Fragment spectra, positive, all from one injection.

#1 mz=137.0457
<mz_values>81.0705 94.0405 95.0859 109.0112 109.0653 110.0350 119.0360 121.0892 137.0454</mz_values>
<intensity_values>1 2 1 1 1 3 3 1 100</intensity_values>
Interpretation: [M+H]+ of C5H4N4O; best candidate, uncertain: Hypoxanthine, Oc1ncnc2nc[nH]c12. Likely class: Imidazopyrimidines.
Candidates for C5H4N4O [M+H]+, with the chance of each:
  Hypoxanthine, Oc1ncnc2nc[nH]c12 (67%)
  Allopurinol, Oc1ncnc2n[nH]cc12 (7%)
  something else (26%)
Peak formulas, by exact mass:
  137.0454 = C5H5N4O+ precursor
  119.0360 = C5H3N4+ (H2O lost)
  110.0350 = C4H4N3O+ (HCN lost)
  94.0405 = C4H4N3+ (HNCO lost)

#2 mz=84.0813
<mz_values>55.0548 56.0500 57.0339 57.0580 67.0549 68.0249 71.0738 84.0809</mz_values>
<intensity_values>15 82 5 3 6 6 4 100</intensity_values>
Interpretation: Precursor loses C2H4 to 56.0500. Low-mass fragments fit 67.0549 C5H7+, 56.0500 C3H6N+, 55.0548 C4H7+. No formula scored well. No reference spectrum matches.

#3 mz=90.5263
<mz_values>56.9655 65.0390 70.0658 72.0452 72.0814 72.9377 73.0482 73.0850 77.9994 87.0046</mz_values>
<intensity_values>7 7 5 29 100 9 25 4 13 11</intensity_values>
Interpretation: No formula scored well. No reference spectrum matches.

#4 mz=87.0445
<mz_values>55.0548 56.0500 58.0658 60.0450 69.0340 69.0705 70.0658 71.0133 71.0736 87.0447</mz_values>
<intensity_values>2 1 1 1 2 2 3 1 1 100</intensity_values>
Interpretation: Precursor loses H2O to 69.0340. Low-mass fragments fit 71.0133 C3H3O2+, 69.0340 C4H5O+, 55.0548 C4H7+. No formula scored well. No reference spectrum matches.

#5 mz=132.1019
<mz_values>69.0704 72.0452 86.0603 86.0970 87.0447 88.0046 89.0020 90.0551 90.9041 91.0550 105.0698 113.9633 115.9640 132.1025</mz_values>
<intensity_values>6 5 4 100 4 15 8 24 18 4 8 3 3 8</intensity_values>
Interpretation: [M+H]+ of C6H13NO2; a weak lead is Leucine, CC(C)CC(N)C(=O)O or something close to it.
Candidates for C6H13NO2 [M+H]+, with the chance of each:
  Leucine, CC(C)CC(N)C(=O)O (68%)
  Isoleucine, CCC(C)C(N)C(=O)O (5%)
  something else (27%)
Peak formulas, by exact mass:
  132.1025 = C6H14NO2+ precursor
  90.0551 = C3H8NO2+ (C3H6 lost)
  86.0970 = C5H12N+ (CH2O2 lost)
  86.0603 = C4H8NO+ (C2H6O lost)
  72.0452 = C3H6NO+ (C3H8O lost)
  69.0704 = C5H9+ (CH5NO2 lost)

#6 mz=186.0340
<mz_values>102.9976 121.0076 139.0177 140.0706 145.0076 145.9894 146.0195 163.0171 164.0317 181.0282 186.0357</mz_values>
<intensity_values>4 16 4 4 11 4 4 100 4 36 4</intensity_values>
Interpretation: Likely metal adduct ion.

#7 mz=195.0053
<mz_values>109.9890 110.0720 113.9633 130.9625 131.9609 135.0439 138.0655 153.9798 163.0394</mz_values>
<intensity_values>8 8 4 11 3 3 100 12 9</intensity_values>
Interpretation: Likely inorganic or metal-containing ion. A better scan would help confirm this.

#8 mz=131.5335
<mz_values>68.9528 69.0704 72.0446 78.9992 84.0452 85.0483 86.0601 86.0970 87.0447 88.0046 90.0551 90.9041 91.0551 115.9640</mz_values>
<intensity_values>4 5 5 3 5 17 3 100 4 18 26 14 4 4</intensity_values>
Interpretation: No formula scored well. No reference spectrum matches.

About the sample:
Species named by the depositors: Rattus norvegicus
Mass spectrometer: Thermo Q Exactive HF-X Orbitrap
Method: positive ion mode, reversed phase HSS T3
This injection: material: Rat H9C2 cell line; chromatography: Reversed phase; ACQUITY UPLC HSS T3 (100 x 2.1mm,1.8um)
Study: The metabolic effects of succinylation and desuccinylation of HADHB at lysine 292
